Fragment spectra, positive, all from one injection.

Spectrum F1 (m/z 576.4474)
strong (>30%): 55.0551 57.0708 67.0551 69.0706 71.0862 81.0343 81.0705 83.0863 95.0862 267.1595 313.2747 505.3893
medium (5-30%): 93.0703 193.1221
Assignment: Tentative composition C31H62NO8+. CE 27.5.
Peaks:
55.0551 C4H7+
57.0708 C4H9+
67.0551 C5H7+
69.0706 C5H9+
71.0862 C5H11+
81.0343 C5H5O+
81.0705 C6H9+
83.0863 C6H11+
93.0703 C7H9+
95.0862 C7H11+
193.1221 C12H17O2+
267.1595 C15H23O4+
313.2747 C19H37O3+
505.3893 C31H53O5+ (H9NO3 lost)

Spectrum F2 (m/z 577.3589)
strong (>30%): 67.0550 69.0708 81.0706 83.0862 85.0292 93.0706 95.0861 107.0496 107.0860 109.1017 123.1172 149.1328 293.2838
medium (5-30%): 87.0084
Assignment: Ranked ion formulas (unconfirmed): C29H53O11+ (76% of fragment height). If right, neutral C29H52O11, [M+H]+. If C29H53O11+: fragment formulas: 149.1328 C11H17+, 123.1172 C9H15+, 109.1017 C8H13+, 107.0860 C8H11+, 107.0496 C7H7O+, 95.0861 C7H11+, 93.0706 C7H9+, 87.0084 C3H3O3+, 85.0292 C4H5O2+, 83.0862 C6H11+, 81.0706 C6H9+, 69.0708 C5H9+, 67.0550 C5H7+. CE 27.5.

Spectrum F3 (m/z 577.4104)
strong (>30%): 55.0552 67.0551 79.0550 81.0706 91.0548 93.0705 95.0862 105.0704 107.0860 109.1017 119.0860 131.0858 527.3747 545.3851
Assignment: C34H57O7+; most likely C34H56O7 as [M+H]+. No structure assigned. (p = 0.76). CE 27.5.
Peaks:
55.0552 C4H7+
67.0551 C5H7+
79.0550 C6H7+
81.0706 C6H9+
91.0548 C7H7+
93.0705 C7H9+
95.0862 C7H11+
105.0704 C8H9+
107.0860 C8H11+
109.1017 C8H13+
119.0860 C9H11+
131.0858 C10H11+
527.3747 C33H51O5+ (CH6O2 lost)
545.3851 C33H53O6+ (CH4O lost)

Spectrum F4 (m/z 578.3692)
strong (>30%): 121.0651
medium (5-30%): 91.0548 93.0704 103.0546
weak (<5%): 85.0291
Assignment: Tentative composition C32H52NO8+. (p = 0.87). CE 27.5.
Peaks:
85.0291 C4H5O2+
91.0548 C7H7+
93.0704 C7H9+
103.0546 C8H7+
121.0651 C8H9O+

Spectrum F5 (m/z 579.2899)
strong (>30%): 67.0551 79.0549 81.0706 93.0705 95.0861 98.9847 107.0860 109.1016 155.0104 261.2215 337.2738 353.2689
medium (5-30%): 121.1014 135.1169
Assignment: By mass alone: 135.1169 C10H15+, 121.1014 C9H13+, 109.1016 C8H13+, 107.0860 C8H11+, 95.0861 C7H11+, 93.0705 C7H9+, 81.0706 C6H9+, 79.0549 C6H7+. CE 27.5.

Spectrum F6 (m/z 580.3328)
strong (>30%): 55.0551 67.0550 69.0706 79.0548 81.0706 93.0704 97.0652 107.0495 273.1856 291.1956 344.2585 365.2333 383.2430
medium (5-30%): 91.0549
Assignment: C27H50NO12+; most likely C27H46O12 as [M+NH4]+. No structure assigned. (p = 0.93). CE 27.5.
Peaks:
55.0551 C4H7+
67.0550 C5H7+
69.0706 C5H9+
79.0548 C6H7+
81.0706 C6H9+
91.0549 C7H7+
93.0704 C7H9+
97.0652 C6H9O+
107.0495 C7H7O+
273.1856 C18H25O2+
291.1956 C18H27O3+
383.2430 C21H35O6+ (C6H15NO6 lost)

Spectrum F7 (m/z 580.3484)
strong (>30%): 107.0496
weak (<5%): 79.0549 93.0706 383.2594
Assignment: Tentative composition C31H50NO9+. (p = 0.63). CE 27.5.
Peaks:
107.0496 C7H7O+

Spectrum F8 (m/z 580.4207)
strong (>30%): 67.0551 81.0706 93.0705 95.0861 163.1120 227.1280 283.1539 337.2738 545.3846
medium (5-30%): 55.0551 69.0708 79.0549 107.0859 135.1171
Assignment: Tentative composition C33H58NO7+. CE 27.5.
Peaks:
55.0551 C4H7+
67.0551 C5H7+
69.0708 C5H9+
79.0549 C6H7+
81.0706 C6H9+
93.0705 C7H9+
95.0861 C7H11+
107.0859 C8H11+
135.1171 C10H15+
163.1120 C11H15O+
227.1280 C12H19O4+
283.1539 C15H23O5+
337.2738 C21H37O3+
545.3846 C33H53O6+ (H2O + NH3 lost)

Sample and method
Study organism: Bletilla striata
Mass spectrometer: Q Exactive
Data set: Reference metabolome of Bletilla striata, several tissues, redundant spectra removed
